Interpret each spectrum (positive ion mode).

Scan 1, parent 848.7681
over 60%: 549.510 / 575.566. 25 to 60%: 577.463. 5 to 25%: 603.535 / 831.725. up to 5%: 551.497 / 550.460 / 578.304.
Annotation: Tentative composition C53H102NO6+. tR 27.6 min.

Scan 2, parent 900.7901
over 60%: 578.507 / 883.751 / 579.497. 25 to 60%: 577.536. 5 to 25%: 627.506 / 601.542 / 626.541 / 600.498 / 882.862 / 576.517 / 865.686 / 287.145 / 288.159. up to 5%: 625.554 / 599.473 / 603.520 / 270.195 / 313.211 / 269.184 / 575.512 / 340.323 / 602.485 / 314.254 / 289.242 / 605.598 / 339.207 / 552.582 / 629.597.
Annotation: Tentative composition C57H104NO6+. tR 27.6 min.

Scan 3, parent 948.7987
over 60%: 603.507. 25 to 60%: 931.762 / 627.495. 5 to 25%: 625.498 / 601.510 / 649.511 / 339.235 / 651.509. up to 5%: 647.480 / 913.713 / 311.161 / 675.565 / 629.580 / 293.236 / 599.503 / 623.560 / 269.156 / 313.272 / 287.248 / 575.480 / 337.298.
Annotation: Ion formula C61H106NO6+; adduct and structure open. tR 27.4 min.

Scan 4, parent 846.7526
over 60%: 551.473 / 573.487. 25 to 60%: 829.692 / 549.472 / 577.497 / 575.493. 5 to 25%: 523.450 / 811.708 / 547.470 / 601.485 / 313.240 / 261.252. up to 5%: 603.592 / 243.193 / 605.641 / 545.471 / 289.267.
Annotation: Ion formula C53H100NO6+; adduct and structure open. A better scan would help confirm this. Some main peaks are unassigned, so the spectrum may be mixed. tR 27.5 min.

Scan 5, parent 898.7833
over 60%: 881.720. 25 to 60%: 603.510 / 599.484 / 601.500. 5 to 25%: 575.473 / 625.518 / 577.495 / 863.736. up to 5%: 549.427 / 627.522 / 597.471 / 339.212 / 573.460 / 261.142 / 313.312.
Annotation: Tentative composition C57H104NO6+. Some main peaks are unassigned, so the spectrum may be mixed. tR 27.5 min.

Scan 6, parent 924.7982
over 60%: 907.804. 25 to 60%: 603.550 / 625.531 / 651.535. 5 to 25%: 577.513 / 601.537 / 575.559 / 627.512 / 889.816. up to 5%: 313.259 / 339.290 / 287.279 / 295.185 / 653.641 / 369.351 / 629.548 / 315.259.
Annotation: Ion formula C59H106NO6+; adduct and structure open. tR 27.5 min.

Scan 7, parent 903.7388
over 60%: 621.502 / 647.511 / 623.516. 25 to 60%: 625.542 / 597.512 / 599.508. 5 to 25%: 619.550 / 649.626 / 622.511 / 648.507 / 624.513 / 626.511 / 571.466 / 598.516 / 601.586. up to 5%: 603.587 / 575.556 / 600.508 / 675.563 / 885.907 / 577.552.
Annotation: Ion formula C57H100NaO6+; adduct and structure open. A better scan would help confirm this. tR 27.5 min.

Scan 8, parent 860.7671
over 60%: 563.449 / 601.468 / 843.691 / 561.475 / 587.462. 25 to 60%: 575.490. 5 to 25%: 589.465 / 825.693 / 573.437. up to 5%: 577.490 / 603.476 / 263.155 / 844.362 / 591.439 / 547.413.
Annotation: Tentative composition C54H102NO6+. A better scan would help confirm this. tR 27.4 min.

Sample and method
Source: Homo sapiens
Mass spectrometer: LTQ Velos ETD
Sample: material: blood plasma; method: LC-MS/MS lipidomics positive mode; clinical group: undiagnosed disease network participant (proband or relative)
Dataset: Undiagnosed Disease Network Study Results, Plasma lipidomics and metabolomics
